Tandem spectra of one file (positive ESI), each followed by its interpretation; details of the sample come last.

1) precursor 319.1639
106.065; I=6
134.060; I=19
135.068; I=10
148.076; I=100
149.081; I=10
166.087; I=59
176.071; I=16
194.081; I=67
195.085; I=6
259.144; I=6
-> C17H23N2O4+; most likely C17H22N2O4 as [M+H]+. No structure assigned. Observed at 3.8 min.
Peaks:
  m/z 106.065 C7H8N+
  m/z 134.060 C8H8NO+
  m/z 148.076 C9H10NO+
  m/z 166.087 C9H12NO2+
  m/z 176.071 C10H10NO2+
  m/z 194.081 C10H12NO3+
  m/z 259.144 C15H19N2O2+ loss of C2H4O2

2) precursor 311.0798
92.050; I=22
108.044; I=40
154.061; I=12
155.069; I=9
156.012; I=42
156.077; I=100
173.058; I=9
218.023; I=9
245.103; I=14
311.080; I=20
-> Likely Sulfadimethoxine, COc1cc(NS(=O)(=O)c2ccc(N)cc2)nc(OC)n1 (C12H14N4O4S, [M+H]+). Class: Benzene and substituted derivatives. Observed at 3.8 min.
Chance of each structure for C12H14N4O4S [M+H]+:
  Sulfadimethoxine, COc1cc(NS(=O)(=O)c2ccc(N)cc2)nc(OC)n1, p=0.79
  sulphamoprine, COc1cc(OC)nc(NS(=O)(=O)c2ccc(N)cc2)n1, p=0.09
  Sulfadoxine, COc1ncnc(NS(=O)(=O)c2ccc(N)cc2)c1OC, p=0.05
  something else, p=0.07
Peaks:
  m/z 92.050 C6H6N+ (piece *c1ccc(N)cc1)
  m/z 108.044 C6H6NO+
  m/z 154.061 C6H8N3O2+ (piece *Nc1cc(OC)nc(OC)n1)
  m/z 156.012 C6H6NO2S+ (piece *S(=O)(=O)c1ccc(N)cc1)
  m/z 156.077 C6H10N3O2+ (piece *Nc1cc(OC)nc(OC)n1)
  m/z 218.023 C6H8N3O4S+ (piece *S(=O)(=O)Nc1cc(OC)nc(OC)n1)
  m/z 245.103 C12H13N4O2+ loss of H2O2S
  m/z 311.080 precursor

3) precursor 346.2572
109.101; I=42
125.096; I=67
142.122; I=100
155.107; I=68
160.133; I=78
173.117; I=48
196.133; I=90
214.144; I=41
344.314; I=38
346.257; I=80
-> C18H36NO5+; most likely C18H35NO5 as [M+H]+. No structure assigned. Observed at 4.0 min.
Peaks:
  m/z 109.101 C8H13+
  m/z 125.096 C8H13O+
  m/z 142.122 C8H16NO+
  m/z 155.107 C9H15O2+
  m/z 160.133 C8H18NO2+
  m/z 173.117 C9H17O3+
  m/z 214.144 C11H20NO3+
  m/z 346.257 precursor

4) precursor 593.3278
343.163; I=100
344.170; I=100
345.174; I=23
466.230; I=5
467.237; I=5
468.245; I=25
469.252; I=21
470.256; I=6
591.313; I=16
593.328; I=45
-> C33H45N4O6+; most likely C33H44N4O6 as [M+H]+. No structure assigned. This scan alone may not settle the call. Observed at 4.1 min.
Chance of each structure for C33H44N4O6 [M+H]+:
  CCC1=C(C)C(=O)NC1CC1=NC(=Cc2[nH]c(CC3NC(=O)C(CC)C3C)c(C)c2CCC(=O)O)C(CCC(=O)O)=C1C (in silico), p=0.09
  CCC=C(C)C(Cc1[nH]c(C=C2N=C(CC3NC(=O)C(C)=C3CC)C(C)=C2CCC(=O)O)c(CCC(=O)O)c1C)NC=O, p=0.03
  something else, p=0.88
Peaks:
  m/z 466.230 C26H32N3O5+
  m/z 467.237 C30H31N2O3+
  m/z 468.245 C26H34N3O5+
  m/z 469.252 C30H33N2O3+
  m/z 593.328 precursor

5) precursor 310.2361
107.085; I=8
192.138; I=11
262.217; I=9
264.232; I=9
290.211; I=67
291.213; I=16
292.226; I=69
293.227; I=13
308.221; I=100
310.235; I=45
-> C18H32NO3+; most likely C18H31NO3 as [M+H]+. No structure assigned. Observed at 4.1 min.

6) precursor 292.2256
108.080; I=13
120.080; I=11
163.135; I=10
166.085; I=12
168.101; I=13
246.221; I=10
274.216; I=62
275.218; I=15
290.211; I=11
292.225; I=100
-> C18H30NO2+; most likely C18H29NO2 as [M+H]+. No structure assigned. Observed at 4.2 min.
Peaks:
  m/z 108.080 C7H10N+
  m/z 120.080 C8H10N+
  m/z 166.085 C9H12NO2+
  m/z 168.101 C9H14NO2+
  m/z 246.221 C17H28N+ loss of CH2O2
  m/z 274.216 C18H28NO+ loss of H2O
  m/z 292.225 precursor

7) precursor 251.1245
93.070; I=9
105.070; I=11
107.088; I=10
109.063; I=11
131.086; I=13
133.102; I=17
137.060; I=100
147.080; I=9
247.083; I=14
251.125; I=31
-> Best ion formula, uncertain: C14H19O4+. This scan alone may not settle the call. Observed at 4.3 min.
Peaks:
  m/z 93.070 C7H9+
  m/z 105.070 C8H9+
  m/z 109.063 C7H9O+
  m/z 131.086 C10H11+
  m/z 133.102 C10H13+
  m/z 137.060 C8H9O2+
  m/z 147.080 C10H11O+
  m/z 251.125 precursor

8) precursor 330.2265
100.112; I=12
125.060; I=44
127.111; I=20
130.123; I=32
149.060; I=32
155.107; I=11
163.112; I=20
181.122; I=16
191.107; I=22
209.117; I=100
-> Ion formula C17H32NO5+; adduct and structure open. This scan alone may not settle the call. Observed at 4.3 min.
Peaks:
  m/z 125.060 C7H9O2+
  m/z 127.111 C8H15O+
  m/z 149.060 C9H9O2+
  m/z 155.107 C9H15O2+
  m/z 163.112 C11H15O+
  m/z 181.122 C11H17O2+

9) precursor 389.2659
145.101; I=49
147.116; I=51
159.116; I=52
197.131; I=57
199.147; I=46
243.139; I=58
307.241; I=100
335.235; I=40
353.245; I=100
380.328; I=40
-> [M+H-H2O]+ of C24H38O5; a weak lead is 3-alpha-7-beta-12-keto, CC(CCC(=O)O)C1CCC2C3C(O)CC4CC(O)CCC4(C)C3CC(=O)C12C or something close to it. Observed at 4.4 min.
Chance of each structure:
  3-alpha-7-beta-12-keto, CC(CCC(=O)O)C1CCC2C3C(O)CC4CC(O)CCC4(C)C3CC(=O)C12C as [M+H-H2O]+, p=0.34
  3alpha-Hydroxy-12-oxo-5beta-chol-8(14)-en-24-oic Acid, CC(CCC(=O)O)C1CCC2=C3CCC4CC(O)CCC4(C)C3CC(=O)C21C as [M+H]+, p=0.09
  something else, p=0.57
Peaks:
  m/z 145.101 C11H13+
  m/z 147.116 C11H15+
  m/z 159.116 C12H15+
  m/z 197.131 C15H17+
  m/z 199.147 C15H19+
  m/z 243.139 C16H19O2+
  m/z 307.241 C23H31+ loss of CH6O4
  m/z 335.235 C24H31O+ loss of 3 H2O
  m/z 353.245 C24H33O2+ loss of 2 H2O

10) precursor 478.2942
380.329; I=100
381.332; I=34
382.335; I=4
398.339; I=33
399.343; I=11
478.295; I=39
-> Best ion formula, uncertain: C27H44NO4S+. Observed at 4.4 min.

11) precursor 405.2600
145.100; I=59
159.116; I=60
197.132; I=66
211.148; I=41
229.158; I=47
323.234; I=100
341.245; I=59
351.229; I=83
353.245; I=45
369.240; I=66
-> Best ion formula, uncertain: C24H37O5+. This scan alone may not settle the call. Observed at 4.4 min.
Chance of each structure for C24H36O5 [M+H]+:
  7beta-hydroxy-3,12-dioxo-5beta-cholan-24-oate, CC(CCC(=O)O)C1CCC2C3C(O)CC4CC(=O)CCC4(C)C3CC(=O)C12C, p=0.11
  3alpha-Hydroxy-11,12-dioxo-5beta-cholan-24-oic Acid, CC(CCC(=O)O)C1CCC2C3CCC4CC(O)CCC4(C)C3C(=O)C(=O)C12C, p=0.03
  something else, p=0.86
Peaks:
  m/z 145.100 C11H13+
  m/z 159.116 C12H15+
  m/z 197.132 C15H17+
  m/z 211.148 C16H19+
  m/z 229.158 C16H21O+
  m/z 323.234 C23H31O+ loss of CH6O4
  m/z 341.245 C23H33O2+ loss of CH2O2 + H2O
  m/z 351.229 C24H31O2+ loss of 3 H2O
  m/z 369.240 C24H33O3+ loss of 2 H2O

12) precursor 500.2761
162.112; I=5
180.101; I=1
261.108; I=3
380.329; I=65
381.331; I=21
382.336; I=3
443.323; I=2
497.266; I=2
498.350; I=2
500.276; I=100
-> Best ion formula, uncertain: C27H43NNaO4S+. Observed at 4.4 min.
Chance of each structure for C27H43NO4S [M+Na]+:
  CC1CCC2C(C)C3C(CC4C5CC=C6CC(OS(=O)(=O)O)CCC6(C)C5CCC43C)N2C1 (in silico), p=0.12
  something else, p=0.88
Peaks:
  m/z 162.112 C7H16NO3+
  m/z 261.108 C13H18NaO4+
  m/z 380.329 C25H43NNa+
  m/z 500.276 precursor

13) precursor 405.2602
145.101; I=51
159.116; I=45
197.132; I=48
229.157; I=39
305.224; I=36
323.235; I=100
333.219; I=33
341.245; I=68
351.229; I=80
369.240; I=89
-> Best ion formula, uncertain: C24H37O5+. This scan alone may not settle the call. Observed at 4.4 min.
Chance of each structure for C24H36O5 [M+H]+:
  7beta-hydroxy-3,12-dioxo-5beta-cholan-24-oate, CC(CCC(=O)O)C1CCC2C3C(O)CC4CC(=O)CCC4(C)C3CC(=O)C12C, p=0.11
  3alpha-Hydroxy-11,12-dioxo-5beta-cholan-24-oic Acid, CC(CCC(=O)O)C1CCC2C3CCC4CC(O)CCC4(C)C3C(=O)C(=O)C12C, p=0.03
  something else, p=0.86
Peaks:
  m/z 145.101 C11H13+
  m/z 159.116 C12H15+
  m/z 197.132 C15H17+
  m/z 229.157 C16H21O+
  m/z 305.224 C23H29+
  m/z 323.235 C23H31O+ loss of CH6O4
  m/z 333.219 C24H29O+ loss of H8O4
  m/z 341.245 C23H33O2+ loss of CH2O2 + H2O
  m/z 351.229 C24H31O2+ loss of 3 H2O
  m/z 369.240 C24H33O3+ loss of 2 H2O

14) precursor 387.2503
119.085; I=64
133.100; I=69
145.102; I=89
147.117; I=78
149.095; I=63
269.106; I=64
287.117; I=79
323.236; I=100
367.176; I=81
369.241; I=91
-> Best ion formula, uncertain: C24H35O4+. Observed at 4.5 min.
Peaks:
  m/z 119.085 C9H11+
  m/z 133.100 C10H13+
  m/z 145.102 C11H13+
  m/z 147.117 C11H15+
  m/z 149.095 C10H13O+
  m/z 323.236 C23H31O+ loss of CH2O2 + H2O
  m/z 369.241 C24H33O3+ loss of H2O

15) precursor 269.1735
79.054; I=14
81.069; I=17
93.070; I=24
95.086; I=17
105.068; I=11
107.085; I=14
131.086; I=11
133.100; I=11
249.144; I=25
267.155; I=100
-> Best ion formula, uncertain: C15H25O4+. Observed at 4.5 min.
Peaks:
  m/z 79.054 C6H7+
  m/z 81.069 C6H9+
  m/z 93.070 C7H9+
  m/z 95.086 C7H11+
  m/z 105.068 C8H9+
  m/z 107.085 C8H11+
  m/z 131.086 C10H11+
  m/z 133.100 C10H13+

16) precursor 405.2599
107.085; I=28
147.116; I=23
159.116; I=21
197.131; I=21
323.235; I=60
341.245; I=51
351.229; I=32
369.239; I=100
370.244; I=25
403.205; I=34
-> C24H37O5+; most likely C24H36O5 as [M+H]+. No structure assigned. Observed at 4.5 min.
Peaks:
  m/z 107.085 C8H11+
  m/z 147.116 C11H15+
  m/z 159.116 C12H15+
  m/z 197.131 C15H17+
  m/z 323.235 C23H31O+ loss of CH6O4
  m/z 341.245 C23H33O2+ loss of CH2O2 + H2O
  m/z 351.229 C24H31O2+ loss of 3 H2O
  m/z 369.239 C24H33O3+ loss of 2 H2O

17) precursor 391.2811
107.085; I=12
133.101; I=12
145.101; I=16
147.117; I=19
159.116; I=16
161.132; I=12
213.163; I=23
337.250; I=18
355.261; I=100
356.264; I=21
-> [M+H-H2O]+ of C24H40O5; probably cholic acid, CC(CCC(=O)O)C1CCC2C3C(O)CC4CC(O)CCC4(C)C3CC(O)C12C or a near isomer. Class: Steroids and steroid derivatives. Observed at 4.5 min.
Chance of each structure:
  cholic acid, CC(CCC(=O)O)C1CCC2C3C(O)CC4CC(O)CCC4(C)C3CC(O)C12C as [M+H-H2O]+, p=0.35
  CC(CCC(=O)O)C1CCC2C3CCC4CC(O)CCC4(C)C34OC4CC12C as [M+H]+, p=0.04
  3beta-Hydroxy-11-oxo-5beta-cholan-24-oic Acid, CC(CCC(=O)O)C1CCC2C3CCC4CC(O)CCC4(C)C3C(=O)CC12C as [M+H]+, p=0.04
  CC(CCC(=O)O)C1CCC2C3C(O)CC4CC(O)CCC4(C)C3C(O)CC12C as [M+H-H2O]+, p=0.04
  3alpha,12alpha,15alpha-Trihydroxy-5beta-cholan-24-oic Acid, CC(CCC(=O)O)C1CC(O)C2C3CCC4CC(O)CCC4(C)C3CC(O)C12C as [M+H-H2O]+, p=0.04
  something else, p=0.49
Peaks:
  m/z 107.085 C8H11+
  m/z 133.101 C10H13+
  m/z 145.101 C11H13+
  m/z 147.117 C11H15+
  m/z 159.116 C12H15+
  m/z 161.132 C12H17+
  m/z 213.163 C16H21+
  m/z 337.250 C24H33O+ loss of 3 H2O
  m/z 355.261 C24H35O2+ loss of 2 H2O

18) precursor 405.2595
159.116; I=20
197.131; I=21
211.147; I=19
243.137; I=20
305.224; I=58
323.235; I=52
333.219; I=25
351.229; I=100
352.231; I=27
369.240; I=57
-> [M+H]+ of C24H36O5; a weak lead is 3a-7,12-diketo-cholanic-acid, CC(CCC(=O)O)C1CCC2C3C(=O)CC4CC(O)CCC4(C)C3CC(=O)C12C or something close to it. Class: Steroids and steroid derivatives. This scan alone may not settle the call. Observed at 4.6 min.
Chance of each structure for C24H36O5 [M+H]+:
  3a-7,12-diketo-cholanic-acid, CC(CCC(=O)O)C1CCC2C3C(=O)CC4CC(O)CCC4(C)C3CC(=O)C12C, p=0.37
  CC(CCC(=O)O)C1CC(=O)C2=C3CCC4CC(O)CCC4(C)C3CC(O)C21C, p=0.04
  CC12CCC(O)CC1CC(=O)C1(C)C2CC(=O)C2(C)C(CCCC(=O)O)CCC21, p=0.04
  3alpha-Hydroxy-11,12-dioxo-5beta-cholan-24-oic Acid, CC(CCC(=O)O)C1CCC2C3CCC4CC(O)CCC4(C)C3C(=O)C(=O)C12C, p=0.03
  2beta,3beta-Dihydroxy-6-oxo-5alpha-chol-7-en-24-oic acid, CC(CCC(=O)O)C1CCC2C3=CC(=O)C4CC(O)C(O)CC4(C)C3CCC21C, p=0.03
  something else, p=0.49
Peaks:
  m/z 159.116 C12H15+
  m/z 197.131 C15H17+
  m/z 211.147 C16H19+
  m/z 243.137 C16H19O2+
  m/z 305.224 C23H29+
  m/z 323.235 C23H31O+ loss of CH6O4
  m/z 333.219 C24H29O+ loss of H8O4
  m/z 351.229 C24H31O2+ loss of 3 H2O
  m/z 369.240 C24H33O3+ loss of 2 H2O

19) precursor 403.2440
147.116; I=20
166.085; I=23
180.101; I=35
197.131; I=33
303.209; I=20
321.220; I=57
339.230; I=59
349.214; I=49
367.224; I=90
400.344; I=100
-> C24H35O5+; most likely C24H34O5 as [M+H]+. No structure assigned. Class: Steroids and steroid derivatives. This scan alone may not settle the call. Observed at 4.7 min.
Chance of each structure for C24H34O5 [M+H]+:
  Dehydrocholic acid, CC(CCC(=O)O)C1CCC2C3C(=O)CC4CC(=O)CCC4(C)C3CC(=O)C12C, p=0.12
  CC(CCC(=O)O)C1CCC2C3CC(=O)C4CC(=O)CCC4(C)C3CC(=O)C12C, p=0.09
  something else, p=0.79
Peaks:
  m/z 147.116 C11H15+
  m/z 197.131 C15H17+
  m/z 303.209 C23H27+
  m/z 321.220 C23H29O+ loss of CH6O4
  m/z 339.230 C23H31O2+ loss of CH2O2 + H2O
  m/z 349.214 C24H29O2+ loss of 3 H2O
  m/z 367.224 C24H31O3+ loss of 2 H2O

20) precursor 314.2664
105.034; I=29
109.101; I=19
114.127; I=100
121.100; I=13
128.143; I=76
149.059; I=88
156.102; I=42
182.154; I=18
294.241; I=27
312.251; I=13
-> Best ion formula, uncertain: C18H36NO3+. Observed at 4.7 min.
Peaks:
  m/z 105.034 C7H5O+
  m/z 109.101 C8H13+
  m/z 114.127 C7H16N+
  m/z 121.100 C9H13+
  m/z 128.143 C8H18N+
  m/z 156.102 C8H14NO2+
  m/z 182.154 C11H20NO+

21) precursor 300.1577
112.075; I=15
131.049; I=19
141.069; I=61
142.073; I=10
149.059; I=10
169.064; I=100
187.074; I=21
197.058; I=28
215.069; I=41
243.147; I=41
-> [M+H]+ of C18H21NO3; best candidate, uncertain: O=C(C=CC=CC=Cc1ccc(O)c(O)c1)N1CCCCC1. This scan alone may not settle the call. Observed at 4.7 min.
Chance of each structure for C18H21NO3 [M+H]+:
  O=C(C=CC=CC=Cc1ccc(O)c(O)c1)N1CCCCC1, p=0.57
  something else, p=0.43
Peaks:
  m/z 112.075 C6H10NO+
  m/z 131.049 C9H7O+
  m/z 141.069 C11H9+
  m/z 149.059 C9H9O2+
  m/z 169.064 C12H9O+
  m/z 187.074 C12H11O2+
  m/z 197.058 C13H9O2+
  m/z 215.069 C13H11O3+ loss of C5H11N

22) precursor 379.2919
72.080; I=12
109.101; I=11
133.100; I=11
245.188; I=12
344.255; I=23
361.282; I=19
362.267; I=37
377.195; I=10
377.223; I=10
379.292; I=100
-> Best ion formula, uncertain: C22H39N2O3+. This scan alone may not settle the call. Observed at 4.8 min.
Peaks:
  m/z 72.080 C4H10N+
  m/z 109.101 C8H13+
  m/z 133.100 C10H13+
  m/z 344.255 C22H34NO2+ loss of H2O + NH3
  m/z 361.282 C22H37N2O2+ loss of H2O
  m/z 362.267 C22H36NO3+ loss of NH3
  m/z 379.292 precursor

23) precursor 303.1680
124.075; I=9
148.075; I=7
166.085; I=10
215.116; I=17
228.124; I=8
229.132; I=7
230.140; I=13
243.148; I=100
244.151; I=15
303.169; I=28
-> [M+H]+ of C17H22N2O3; a weak lead is CCC1=C(C)C(=O)NC1=Cc1[nH]c(C)c(CCC(=O)O)c1C or something close to it. Class: Tetrapyrroles and derivatives. Observed at 4.8 min.
Chance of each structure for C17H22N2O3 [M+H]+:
  CCC1=C(C)C(=O)NC1=Cc1[nH]c(C)c(CCC(=O)O)c1C, p=0.29
  CCC1=C(CC)C(=Cc2[nH]cc(CCC(=O)O)c2C)NC1=O, p=0.05
  CCC1=C(C)C(=O)NC1=Cc1cc(C)c(CCCC(=O)O)[nH]1, p=0.04
  something else, p=0.62
Peaks:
  m/z 124.075 C7H10NO+
  m/z 148.075 C9H10NO+
  m/z 166.085 C9H12NO2+
  m/z 215.116 C13H15N2O+ loss of C4H8O2
  m/z 229.132 C14H17N2O+ loss of C3H6O2
  m/z 243.148 C15H19N2O+ loss of C2H4O2
  m/z 303.169 precursor

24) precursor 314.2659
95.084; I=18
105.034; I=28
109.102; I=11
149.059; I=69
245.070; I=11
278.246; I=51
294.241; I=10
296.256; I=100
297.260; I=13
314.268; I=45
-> C18H36NO3+; most likely C18H35NO3 as [M+H]+. No structure assigned. Observed at 4.8 min.
Peaks:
  m/z 95.084 C7H11+
  m/z 105.034 C7H5O+
  m/z 109.102 C8H13+
  m/z 278.246 C18H32NO+ loss of 2 H2O
  m/z 296.256 C18H34NO2+ loss of H2O
  m/z 314.268 precursor

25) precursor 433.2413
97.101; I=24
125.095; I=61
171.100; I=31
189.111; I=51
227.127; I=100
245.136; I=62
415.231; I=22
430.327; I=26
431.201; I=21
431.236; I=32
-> Best ion formula, uncertain: C21H37O9+. Observed at 4.8 min.
Peaks:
  m/z 97.101 C7H13+
  m/z 125.095 C8H13O+
  m/z 171.100 C9H15O3+
  m/z 189.111 C9H17O4+
  m/z 227.127 C12H19O4+
  m/z 245.136 C12H21O5+
  m/z 415.231 C21H35O8+ loss of H2O

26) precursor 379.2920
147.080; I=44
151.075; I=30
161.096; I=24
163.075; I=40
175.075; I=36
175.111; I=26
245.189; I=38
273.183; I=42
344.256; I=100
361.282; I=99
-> C22H39N2O3+; most likely C22H38N2O3 as [M+H]+. No structure assigned. Observed at 4.8 min.
Peaks:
  m/z 147.080 C10H11O+
  m/z 151.075 C9H11O2+
  m/z 161.096 C11H13O+
  m/z 163.075 C10H11O2+
  m/z 175.075 C11H11O2+
  m/z 175.111 C12H15O+
  m/z 344.256 C22H34NO2+ loss of H2O + NH3
  m/z 361.282 C22H37N2O2+ loss of H2O

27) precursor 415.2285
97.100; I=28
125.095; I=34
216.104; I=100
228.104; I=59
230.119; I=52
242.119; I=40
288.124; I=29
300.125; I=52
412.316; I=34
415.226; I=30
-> Best ion formula, uncertain: C21H35O8+. This scan alone may not settle the call. Much of the strong signal is not assigned to this ion. Observed at 4.8 min.

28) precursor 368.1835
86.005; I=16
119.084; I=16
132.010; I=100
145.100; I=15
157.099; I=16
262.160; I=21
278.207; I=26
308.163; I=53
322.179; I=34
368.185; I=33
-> Best ion formula, uncertain: C19H30NO4S+. This scan alone may not settle the call. Observed at 4.9 min.
Peaks:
  m/z 86.005 C3H4NS+
  m/z 119.084 C9H11+
  m/z 145.100 C11H13+

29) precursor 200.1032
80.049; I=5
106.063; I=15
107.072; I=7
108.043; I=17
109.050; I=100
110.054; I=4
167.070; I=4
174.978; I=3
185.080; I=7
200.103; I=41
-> Ion formula C13H14NO+; adduct and structure open. Much of the strong signal is not assigned to this ion. Observed at 5.1 min.

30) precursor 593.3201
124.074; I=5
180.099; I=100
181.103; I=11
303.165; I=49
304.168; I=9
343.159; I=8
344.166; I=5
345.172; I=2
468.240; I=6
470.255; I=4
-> Best ion formula, uncertain: C30H48NaO10+. The selected precursor is its M+2 isotope peak. Observed at 5.3 min.

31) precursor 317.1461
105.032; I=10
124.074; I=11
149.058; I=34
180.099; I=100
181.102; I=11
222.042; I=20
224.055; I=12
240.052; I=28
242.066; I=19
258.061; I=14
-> Best ion formula, uncertain: C17H21N2O4+. This scan alone may not settle the call. Much of the strong signal is not assigned to this ion. Observed at 5.3 min.

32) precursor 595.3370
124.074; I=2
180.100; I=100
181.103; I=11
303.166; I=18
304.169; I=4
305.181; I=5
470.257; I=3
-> Best ion formula, uncertain: C33H45N4O6+. The selected precursor is its M+2 isotope peak. Observed at 5.4 min.

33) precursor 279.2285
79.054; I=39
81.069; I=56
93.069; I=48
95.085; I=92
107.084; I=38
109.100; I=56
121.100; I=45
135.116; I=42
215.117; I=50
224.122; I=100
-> Best ion formula, uncertain: C18H31O2+. This scan alone may not settle the call. Observed at 5.5 min.
Peaks:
  m/z 79.054 C6H7+
  m/z 81.069 C6H9+
  m/z 93.069 C7H9+
  m/z 95.085 C7H11+
  m/z 107.084 C8H11+
  m/z 109.100 C8H13+
  m/z 121.100 C9H13+
  m/z 135.116 C10H15+

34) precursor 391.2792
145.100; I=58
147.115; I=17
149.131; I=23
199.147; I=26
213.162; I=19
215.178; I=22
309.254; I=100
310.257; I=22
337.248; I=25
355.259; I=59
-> C24H39O4+; most likely C24H38O4 as [M+H]+. No structure assigned. Class: Steroids and steroid derivatives. This scan alone may not settle the call. Observed at 5.6 min.
Chance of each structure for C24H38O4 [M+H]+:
  Apocholic acid, CC(CCC(=O)O)C1CCC2=C3CCC4CC(O)CCC4(C)C3CC(O)C21C, p=0.30
  CC(CCC(=O)O)C1CCC2C3CCC4CCCCC4(C)C3C(=O)C(O)C12C, p=0.07
  3beta-Hydroxy-11-oxo-5beta-cholan-24-oic Acid, CC(CCC(=O)O)C1CCC2C3CCC4CC(O)CCC4(C)C3C(=O)CC12C, p=0.05
  3a,7k-chenodeoxy-cholic-acid, CC(CCC(=O)O)C1CCC2C3C(=O)CC4CC(O)CCC4(C)C3CCC12C, p=0.04
  something else, p=0.54
Peaks:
  m/z 145.100 C11H13+
  m/z 147.115 C11H15+
  m/z 149.131 C11H17+
  m/z 199.147 C15H19+
  m/z 213.162 C16H21+
  m/z 215.178 C16H23+
  m/z 309.254 C23H33+ loss of CH6O4
  m/z 355.259 C24H35O2+ loss of 2 H2O

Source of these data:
Sample origin: Homo sapiens
Acquired on: impact
Method: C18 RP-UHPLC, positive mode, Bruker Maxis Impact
Material: Urine
Study: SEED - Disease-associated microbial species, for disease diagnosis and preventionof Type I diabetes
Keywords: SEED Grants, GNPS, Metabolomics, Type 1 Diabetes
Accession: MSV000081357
